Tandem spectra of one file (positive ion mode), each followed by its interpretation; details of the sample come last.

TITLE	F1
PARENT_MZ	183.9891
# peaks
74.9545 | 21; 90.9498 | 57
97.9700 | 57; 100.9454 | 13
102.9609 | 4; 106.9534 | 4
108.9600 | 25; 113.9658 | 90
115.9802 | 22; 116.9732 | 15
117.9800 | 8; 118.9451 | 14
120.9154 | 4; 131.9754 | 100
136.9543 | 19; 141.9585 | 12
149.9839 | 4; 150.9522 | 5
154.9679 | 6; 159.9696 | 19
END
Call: Reads as inorganic or metal-containing ion. Retention time: 80 s.

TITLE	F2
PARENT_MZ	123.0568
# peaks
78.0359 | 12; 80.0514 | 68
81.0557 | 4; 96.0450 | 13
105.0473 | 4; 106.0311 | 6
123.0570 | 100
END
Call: Mass differences fit HCN to 96.0450, HNCO to 80.0514, CH3NO to 78.0359. Retention time: 82 s.

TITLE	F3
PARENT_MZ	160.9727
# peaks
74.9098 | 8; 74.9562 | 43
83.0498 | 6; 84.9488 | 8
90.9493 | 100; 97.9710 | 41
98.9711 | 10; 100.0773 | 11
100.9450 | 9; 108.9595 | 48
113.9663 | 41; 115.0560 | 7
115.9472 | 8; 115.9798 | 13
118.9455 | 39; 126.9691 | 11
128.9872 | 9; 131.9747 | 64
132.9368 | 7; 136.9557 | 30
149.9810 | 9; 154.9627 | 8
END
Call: Reads as inorganic or metal-containing ion. Retention time: 76 s.

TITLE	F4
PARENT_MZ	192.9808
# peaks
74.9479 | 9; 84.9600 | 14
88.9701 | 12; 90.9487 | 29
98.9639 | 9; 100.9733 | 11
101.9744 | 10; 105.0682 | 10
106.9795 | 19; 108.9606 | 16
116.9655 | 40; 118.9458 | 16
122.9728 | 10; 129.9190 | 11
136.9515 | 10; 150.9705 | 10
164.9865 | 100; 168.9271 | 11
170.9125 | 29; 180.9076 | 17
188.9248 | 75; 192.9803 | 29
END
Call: Reads as inorganic or metal-containing ion. This scan alone may not settle the call. Retention time: 78 s.

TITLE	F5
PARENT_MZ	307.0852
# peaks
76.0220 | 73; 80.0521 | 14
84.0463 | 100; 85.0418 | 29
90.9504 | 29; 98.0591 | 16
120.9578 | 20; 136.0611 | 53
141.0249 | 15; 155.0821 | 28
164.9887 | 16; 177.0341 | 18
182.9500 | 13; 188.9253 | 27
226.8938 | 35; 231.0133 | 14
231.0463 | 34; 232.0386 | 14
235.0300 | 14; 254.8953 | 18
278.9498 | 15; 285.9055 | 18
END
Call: Unassigned. Retention time: 88 s.

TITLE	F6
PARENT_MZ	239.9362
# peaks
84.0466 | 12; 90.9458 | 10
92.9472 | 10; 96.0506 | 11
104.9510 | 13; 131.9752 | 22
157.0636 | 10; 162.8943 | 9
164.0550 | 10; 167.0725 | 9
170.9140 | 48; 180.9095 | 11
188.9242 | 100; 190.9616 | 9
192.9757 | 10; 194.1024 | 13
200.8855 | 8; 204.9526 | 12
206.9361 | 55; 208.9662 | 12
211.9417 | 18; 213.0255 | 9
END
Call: Mass differences fit CO to 211.9417. Retention time: 85 s.

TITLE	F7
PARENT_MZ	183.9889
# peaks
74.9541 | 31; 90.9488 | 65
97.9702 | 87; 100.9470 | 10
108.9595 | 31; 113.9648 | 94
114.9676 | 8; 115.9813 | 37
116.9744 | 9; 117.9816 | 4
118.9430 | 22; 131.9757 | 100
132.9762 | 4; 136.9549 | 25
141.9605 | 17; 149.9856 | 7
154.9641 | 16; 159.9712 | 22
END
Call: Reads as inorganic or metal-containing ion. Retention time: 72 s.

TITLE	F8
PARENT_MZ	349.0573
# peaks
74.9578 | 14; 94.0433 | 4
97.0120 | 6 (CH5O5+); 97.0303 | 16
109.0533 | 8; 119.0371 | 5
123.0737 | 11; 136.0636 | 60
137.0481 | 100; 138.0511 | 9
138.0751 | 8; 150.9819 | 8
172.9564 | 6; 185.0958 | 11
206.9384 | 4; 243.0587 | 6
END
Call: Tentatively Inosine-5'-monophosphate, O=c1nc[nH]c2c1ncn2C1OC(COP(=O)(O)O)C(O)C1O or a related isomer (C10H13N4O8P, [M+H]+). Retention time: 82 s.
Candidates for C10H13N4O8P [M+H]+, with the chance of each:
  Inosine-5'-monophosphate, O=c1nc[nH]c2c1ncn2C1OC(COP(=O)(O)O)C(O)C1O: 45%
  inosine 3'-monophosphate, O=P(O)(O)OC1C(CO)OC(n2cnc3c(O)ncnc32)C1O: 7%
  something else: 48%

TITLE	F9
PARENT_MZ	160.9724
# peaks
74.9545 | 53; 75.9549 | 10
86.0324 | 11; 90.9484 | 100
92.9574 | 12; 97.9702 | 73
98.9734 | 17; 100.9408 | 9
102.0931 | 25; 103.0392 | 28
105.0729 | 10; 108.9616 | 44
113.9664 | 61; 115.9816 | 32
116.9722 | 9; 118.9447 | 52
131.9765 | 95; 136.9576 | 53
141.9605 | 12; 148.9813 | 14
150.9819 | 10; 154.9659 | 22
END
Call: Reads as inorganic or metal-containing ion. Retention time: 73 s.

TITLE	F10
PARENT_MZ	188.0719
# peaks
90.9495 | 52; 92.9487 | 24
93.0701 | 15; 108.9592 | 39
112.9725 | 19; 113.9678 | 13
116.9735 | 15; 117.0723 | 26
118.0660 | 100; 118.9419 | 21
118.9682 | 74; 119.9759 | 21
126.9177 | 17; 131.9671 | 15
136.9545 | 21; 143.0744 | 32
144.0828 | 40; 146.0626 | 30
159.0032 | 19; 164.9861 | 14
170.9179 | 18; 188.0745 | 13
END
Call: Tentative composition C11H10NO2+. Some main peaks are unassigned, so the spectrum may be mixed. Retention time: 79 s.

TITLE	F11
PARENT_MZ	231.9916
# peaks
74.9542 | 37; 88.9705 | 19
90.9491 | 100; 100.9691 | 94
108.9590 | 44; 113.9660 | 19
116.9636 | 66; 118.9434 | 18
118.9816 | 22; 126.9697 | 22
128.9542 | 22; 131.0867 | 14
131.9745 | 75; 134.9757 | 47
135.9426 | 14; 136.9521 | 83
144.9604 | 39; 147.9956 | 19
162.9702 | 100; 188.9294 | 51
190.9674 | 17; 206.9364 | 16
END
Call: Reads as inorganic or metal-containing ion. This scan alone may not settle the call. Retention time: 87 s.

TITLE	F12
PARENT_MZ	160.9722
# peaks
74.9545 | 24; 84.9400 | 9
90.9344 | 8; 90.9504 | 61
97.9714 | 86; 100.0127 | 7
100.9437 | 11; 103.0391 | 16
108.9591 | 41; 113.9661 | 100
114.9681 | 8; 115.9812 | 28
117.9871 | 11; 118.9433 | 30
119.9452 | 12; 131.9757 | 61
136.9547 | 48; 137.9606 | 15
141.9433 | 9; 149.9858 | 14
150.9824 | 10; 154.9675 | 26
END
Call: Reads as inorganic or metal-containing ion. Retention time: 77 s.

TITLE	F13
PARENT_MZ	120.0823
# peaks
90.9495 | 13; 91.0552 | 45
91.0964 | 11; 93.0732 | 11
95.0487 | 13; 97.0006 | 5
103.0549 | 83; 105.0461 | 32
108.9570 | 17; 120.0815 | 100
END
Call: Mass differences fit NH3 to 103.0549. Fragments with one fitting formula: 103.0549 C8H7+. Retention time: 87 s.

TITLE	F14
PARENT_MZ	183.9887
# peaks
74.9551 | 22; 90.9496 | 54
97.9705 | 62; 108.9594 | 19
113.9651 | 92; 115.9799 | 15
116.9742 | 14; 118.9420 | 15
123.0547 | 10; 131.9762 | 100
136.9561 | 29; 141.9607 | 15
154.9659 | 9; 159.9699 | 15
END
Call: Reads as inorganic or metal-containing ion. Retention time: 77 s.

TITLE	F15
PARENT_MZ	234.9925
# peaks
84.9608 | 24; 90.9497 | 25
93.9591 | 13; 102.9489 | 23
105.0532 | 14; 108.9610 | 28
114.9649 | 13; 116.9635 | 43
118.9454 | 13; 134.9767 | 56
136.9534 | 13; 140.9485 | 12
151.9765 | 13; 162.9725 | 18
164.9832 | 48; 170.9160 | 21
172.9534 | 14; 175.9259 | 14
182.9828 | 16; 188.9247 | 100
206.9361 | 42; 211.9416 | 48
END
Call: Mass differences fit C5H8O4 to 102.9489. Retention time: 87 s.

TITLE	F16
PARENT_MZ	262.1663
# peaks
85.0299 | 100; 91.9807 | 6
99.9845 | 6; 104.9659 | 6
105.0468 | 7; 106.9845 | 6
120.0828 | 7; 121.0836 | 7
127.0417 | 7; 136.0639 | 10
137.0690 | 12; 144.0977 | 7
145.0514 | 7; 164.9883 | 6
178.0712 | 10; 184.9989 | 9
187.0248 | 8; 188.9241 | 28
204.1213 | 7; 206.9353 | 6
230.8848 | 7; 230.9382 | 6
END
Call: Candidate ion formulas, none certain: C12H24NO5+ (38% of fragment height). Fragments with one fitting formula: 85.0299 C4H5O2+. Retention time: 74 s.

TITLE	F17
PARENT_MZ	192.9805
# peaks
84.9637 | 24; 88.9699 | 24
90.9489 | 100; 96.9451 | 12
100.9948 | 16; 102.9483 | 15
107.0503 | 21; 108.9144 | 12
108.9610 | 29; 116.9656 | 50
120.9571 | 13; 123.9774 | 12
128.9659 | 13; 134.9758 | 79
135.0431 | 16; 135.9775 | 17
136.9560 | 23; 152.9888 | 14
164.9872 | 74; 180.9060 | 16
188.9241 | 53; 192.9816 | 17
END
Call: Candidate ion formulas, none certain: C6H7ClO3P+ (46% of fragment height). Mass differences fit CH2O2 + H2O to 128.9659. Retention time: 87 s.

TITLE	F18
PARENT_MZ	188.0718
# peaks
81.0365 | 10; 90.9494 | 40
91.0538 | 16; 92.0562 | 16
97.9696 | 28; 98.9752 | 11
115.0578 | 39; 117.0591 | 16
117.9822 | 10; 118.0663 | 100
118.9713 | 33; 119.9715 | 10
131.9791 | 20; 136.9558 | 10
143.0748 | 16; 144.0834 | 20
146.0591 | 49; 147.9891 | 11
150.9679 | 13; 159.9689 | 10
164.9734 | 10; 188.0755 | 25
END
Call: Tentative composition C11H10NO2+. Some main peaks are unassigned, so the spectrum may be mixed. Retention time: 76 s.

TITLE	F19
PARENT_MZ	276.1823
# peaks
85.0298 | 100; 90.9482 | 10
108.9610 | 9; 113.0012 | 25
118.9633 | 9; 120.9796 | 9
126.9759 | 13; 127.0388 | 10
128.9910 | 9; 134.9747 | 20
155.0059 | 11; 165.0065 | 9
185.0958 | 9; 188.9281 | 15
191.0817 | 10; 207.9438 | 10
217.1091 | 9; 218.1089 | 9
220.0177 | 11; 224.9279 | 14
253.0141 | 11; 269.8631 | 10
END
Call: Tentative composition C13H26NO5+. This scan alone may not settle the call. Some main peaks are unassigned, so the spectrum may be mixed. Retention time: 86 s.

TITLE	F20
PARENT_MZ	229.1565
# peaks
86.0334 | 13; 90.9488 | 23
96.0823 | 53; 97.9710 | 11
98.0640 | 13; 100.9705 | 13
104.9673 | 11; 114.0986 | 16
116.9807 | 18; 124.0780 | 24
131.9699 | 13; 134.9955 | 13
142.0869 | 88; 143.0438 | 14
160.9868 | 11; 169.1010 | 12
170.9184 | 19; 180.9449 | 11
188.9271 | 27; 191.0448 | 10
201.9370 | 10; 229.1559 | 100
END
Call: Fragments with one fitting formula: 96.0823 C6H10N+. Retention time: 83 s.

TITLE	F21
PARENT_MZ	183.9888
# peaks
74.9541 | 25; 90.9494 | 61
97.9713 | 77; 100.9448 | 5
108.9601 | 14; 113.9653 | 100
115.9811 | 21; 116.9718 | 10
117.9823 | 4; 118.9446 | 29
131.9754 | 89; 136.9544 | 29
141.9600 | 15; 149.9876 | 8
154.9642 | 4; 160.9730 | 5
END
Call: Reads as inorganic or metal-containing ion. Retention time: 73 s.

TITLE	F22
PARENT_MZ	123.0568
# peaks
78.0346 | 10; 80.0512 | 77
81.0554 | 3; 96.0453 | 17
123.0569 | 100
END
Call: Mass differences fit HCN to 96.0453, HNCO to 80.0512, CH3NO to 78.0346. Fragments with one fitting formula: 78.0346 C5H4N+. Retention time: 83 s.

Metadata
Source: Mus musculus
MS platform: maXis
Health: uninfected control
Material: heart tissue
Title: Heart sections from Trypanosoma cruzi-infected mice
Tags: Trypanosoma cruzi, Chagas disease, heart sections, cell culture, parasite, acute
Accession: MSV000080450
